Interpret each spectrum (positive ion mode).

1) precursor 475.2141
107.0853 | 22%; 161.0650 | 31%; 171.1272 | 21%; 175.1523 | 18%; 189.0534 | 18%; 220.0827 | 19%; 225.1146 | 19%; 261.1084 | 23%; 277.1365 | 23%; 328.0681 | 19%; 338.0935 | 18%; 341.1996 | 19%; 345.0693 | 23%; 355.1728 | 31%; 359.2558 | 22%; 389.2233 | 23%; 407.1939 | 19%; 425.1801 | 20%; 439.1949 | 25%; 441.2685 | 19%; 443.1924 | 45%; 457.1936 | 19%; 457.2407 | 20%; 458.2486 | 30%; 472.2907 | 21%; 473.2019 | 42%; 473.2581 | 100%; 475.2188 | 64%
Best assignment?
Mass differences fit 2 H2O to 439.1949. Fragments with one fitting formula: 107.0853 C8H11+. RT = 3.6 min

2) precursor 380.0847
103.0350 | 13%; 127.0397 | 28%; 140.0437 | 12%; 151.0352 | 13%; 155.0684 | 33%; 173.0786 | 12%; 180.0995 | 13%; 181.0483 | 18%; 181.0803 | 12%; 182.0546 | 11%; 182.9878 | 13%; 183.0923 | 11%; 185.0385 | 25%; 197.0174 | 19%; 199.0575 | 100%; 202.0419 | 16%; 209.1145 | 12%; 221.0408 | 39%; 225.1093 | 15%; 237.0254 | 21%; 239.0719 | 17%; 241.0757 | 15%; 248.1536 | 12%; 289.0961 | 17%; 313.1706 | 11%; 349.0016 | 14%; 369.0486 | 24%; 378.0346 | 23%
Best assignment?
Candidate ion formulas, none certain: C17H16F2N3O3S+ (86% of fragment height). RT = 1.8 min

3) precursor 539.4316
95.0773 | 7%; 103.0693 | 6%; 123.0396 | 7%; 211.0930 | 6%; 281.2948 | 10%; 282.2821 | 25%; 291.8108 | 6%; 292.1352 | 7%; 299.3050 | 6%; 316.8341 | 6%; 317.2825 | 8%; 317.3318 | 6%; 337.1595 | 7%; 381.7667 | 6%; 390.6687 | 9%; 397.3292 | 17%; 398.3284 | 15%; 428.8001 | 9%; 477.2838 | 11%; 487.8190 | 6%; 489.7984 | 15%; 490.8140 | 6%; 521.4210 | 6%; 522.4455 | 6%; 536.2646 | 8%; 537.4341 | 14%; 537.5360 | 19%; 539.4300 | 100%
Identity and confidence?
Ion formula probably C32H59O6+. The call may need more than this one scan. RT = 6.6 min

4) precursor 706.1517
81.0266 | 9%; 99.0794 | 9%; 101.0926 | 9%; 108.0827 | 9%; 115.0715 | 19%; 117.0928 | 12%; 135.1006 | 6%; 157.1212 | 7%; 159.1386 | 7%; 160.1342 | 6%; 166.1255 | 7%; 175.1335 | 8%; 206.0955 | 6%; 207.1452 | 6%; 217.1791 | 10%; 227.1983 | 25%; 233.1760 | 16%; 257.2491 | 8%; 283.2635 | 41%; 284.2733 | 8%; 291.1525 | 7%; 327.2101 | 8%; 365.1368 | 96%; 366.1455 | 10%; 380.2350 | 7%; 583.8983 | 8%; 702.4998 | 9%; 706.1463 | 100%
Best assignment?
Fragments with one fitting formula: 160.1342 C8H18NO2+, 159.1386 C9H19O2+, 135.1006 C6H15O3+. RT = 6.8 min

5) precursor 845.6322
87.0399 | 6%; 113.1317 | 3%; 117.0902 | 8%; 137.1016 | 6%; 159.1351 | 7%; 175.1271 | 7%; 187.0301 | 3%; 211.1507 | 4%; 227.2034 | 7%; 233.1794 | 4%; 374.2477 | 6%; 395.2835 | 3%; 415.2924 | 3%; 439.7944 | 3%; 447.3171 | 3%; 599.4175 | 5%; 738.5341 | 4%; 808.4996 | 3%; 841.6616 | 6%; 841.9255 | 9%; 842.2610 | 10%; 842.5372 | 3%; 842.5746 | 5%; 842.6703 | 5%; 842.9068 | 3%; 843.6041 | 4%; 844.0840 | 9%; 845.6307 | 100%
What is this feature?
Fragments with one fitting formula: 113.1317 C8H17+. RT = 6.7 min

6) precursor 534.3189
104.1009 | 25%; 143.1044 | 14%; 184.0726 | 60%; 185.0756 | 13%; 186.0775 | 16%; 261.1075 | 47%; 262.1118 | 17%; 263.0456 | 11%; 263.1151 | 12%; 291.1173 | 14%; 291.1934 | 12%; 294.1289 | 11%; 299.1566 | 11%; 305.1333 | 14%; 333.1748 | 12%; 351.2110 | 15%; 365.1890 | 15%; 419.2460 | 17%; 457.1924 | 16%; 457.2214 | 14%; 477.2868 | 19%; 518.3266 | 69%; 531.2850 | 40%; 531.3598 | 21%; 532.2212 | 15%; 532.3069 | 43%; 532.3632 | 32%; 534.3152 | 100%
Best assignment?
Ion formula probably C26H49NO8P+. The call may need more than this one scan. RT = 3.7 min

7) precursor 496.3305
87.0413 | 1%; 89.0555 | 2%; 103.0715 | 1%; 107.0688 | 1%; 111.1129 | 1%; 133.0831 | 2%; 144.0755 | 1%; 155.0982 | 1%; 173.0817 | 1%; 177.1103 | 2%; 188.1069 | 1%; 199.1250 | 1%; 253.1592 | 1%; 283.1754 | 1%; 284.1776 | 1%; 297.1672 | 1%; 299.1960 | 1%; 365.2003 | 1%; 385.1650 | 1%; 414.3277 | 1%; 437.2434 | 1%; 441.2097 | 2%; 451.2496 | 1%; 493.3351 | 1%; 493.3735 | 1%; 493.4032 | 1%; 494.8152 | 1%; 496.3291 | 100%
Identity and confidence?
Ion formula probably C27H46NO7+. The call may need more than this one scan. RT = 5.2 min

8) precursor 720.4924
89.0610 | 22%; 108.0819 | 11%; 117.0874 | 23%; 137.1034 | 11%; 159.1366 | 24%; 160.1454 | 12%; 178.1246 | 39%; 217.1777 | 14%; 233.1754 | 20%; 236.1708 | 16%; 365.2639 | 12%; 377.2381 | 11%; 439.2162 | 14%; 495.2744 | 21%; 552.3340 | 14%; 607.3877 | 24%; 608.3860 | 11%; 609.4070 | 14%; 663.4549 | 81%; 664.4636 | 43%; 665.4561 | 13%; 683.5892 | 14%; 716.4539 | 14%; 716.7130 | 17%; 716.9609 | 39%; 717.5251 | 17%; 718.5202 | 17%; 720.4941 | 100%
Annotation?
Fragments with one fitting formula: 160.1454 C7H18N3O+, 108.0819 C7H10N+, 89.0610 C4H9O2+. Commonly read as 89.0610 (polyethylene glycol unit), though other structures fit. RT = 6.6 min

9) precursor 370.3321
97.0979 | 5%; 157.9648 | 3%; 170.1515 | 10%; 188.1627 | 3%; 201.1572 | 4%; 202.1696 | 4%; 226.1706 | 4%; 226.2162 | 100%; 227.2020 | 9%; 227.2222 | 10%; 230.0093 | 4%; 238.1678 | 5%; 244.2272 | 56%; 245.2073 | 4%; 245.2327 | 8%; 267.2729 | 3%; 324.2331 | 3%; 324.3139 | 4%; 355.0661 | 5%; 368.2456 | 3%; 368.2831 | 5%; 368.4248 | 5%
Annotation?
Tentatively 6-(hexadecanoylamino)hexanoic acid, CCCCCCCCCCCCCCCC(=O)NCCCCCC(=O)O or a related isomer (C22H43NO3, [M+H]+). Class: Fatty Acyls. Estimated probability 0.65. RT = 5.5 min.
Fragment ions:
170.1515 = C10H20NO+
226.2162 = C14H28NO+
244.2272 = C14H30NO2+

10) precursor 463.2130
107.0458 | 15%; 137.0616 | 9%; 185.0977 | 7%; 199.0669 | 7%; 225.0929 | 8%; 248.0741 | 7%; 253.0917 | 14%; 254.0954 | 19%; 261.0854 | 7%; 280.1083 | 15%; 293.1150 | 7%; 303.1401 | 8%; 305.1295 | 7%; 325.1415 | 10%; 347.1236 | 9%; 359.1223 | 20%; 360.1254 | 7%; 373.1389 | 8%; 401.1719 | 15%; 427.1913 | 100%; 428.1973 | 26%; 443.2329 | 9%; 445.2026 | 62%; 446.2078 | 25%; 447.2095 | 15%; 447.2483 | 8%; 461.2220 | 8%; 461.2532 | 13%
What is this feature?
Mass differences fit H2O to 445.2026, 2 H2O to 427.1913. Candidate ion formulas, none certain: C24H32KN4O3+ (82% of fragment height). If right, neutral C24H32N4O3, [M+K]+. Assuming C24H32KN4O3+: assigned ions: 445.2026 C24H30KN4O2+, 427.1913 C24H28KN4O+, 401.1719 C22H26KN4O+, 373.1389 C20H22KN4O+, 359.1223 C19H20KN4O+, 347.1236 C18H20KN4O+, 261.0854 C13H18KO3+, 253.0917 C10H18KN2O3+, 107.0458 C2H7N2O3+. RT = 3.2 min

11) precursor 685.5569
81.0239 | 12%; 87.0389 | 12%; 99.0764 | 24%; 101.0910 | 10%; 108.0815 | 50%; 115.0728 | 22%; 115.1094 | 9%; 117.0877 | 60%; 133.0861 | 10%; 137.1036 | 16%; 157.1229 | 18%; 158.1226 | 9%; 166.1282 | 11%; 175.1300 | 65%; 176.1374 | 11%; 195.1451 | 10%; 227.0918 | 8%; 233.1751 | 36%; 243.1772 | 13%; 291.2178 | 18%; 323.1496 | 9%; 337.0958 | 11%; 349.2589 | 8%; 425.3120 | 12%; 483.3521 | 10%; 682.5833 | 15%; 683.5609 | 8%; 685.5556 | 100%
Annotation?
Fragments with one fitting formula: 157.1229 C9H17O2+, 108.0815 C7H10N+. RT = 6.8 min

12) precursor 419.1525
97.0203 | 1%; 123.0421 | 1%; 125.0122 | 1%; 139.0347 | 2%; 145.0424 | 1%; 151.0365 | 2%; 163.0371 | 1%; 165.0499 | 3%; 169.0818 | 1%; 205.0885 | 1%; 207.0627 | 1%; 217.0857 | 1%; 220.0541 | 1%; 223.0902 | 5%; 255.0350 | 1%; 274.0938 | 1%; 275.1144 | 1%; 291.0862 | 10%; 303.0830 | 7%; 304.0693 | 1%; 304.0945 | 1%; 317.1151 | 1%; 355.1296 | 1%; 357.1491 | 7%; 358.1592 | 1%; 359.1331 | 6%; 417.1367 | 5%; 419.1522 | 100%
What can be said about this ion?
Mass differences fit C2H4O2 to 359.1331. Candidate ion formulas, none certain: C20H21F2N4O4+ (100% of fragment height). If right, neutral C20H20F2N4O4, [M+H]+. Assuming C20H21F2N4O4+: main product ions: 359.1331 C18H17F2N4O2+, 357.1491 C19H19F2N4O+, 169.0818 C10H11F2+, 165.0499 C10H7F2+, 145.0424 C2H7F2N2O3+, 139.0347 C8H5F2+. RT = 2.1 min

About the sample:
Species: Homo sapiens
Instrument: maXis
Study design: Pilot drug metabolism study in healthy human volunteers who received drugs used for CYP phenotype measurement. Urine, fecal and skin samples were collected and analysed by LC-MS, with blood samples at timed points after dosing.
Clinical group: healthy
Material: skin
Data set: DrugMetabolism
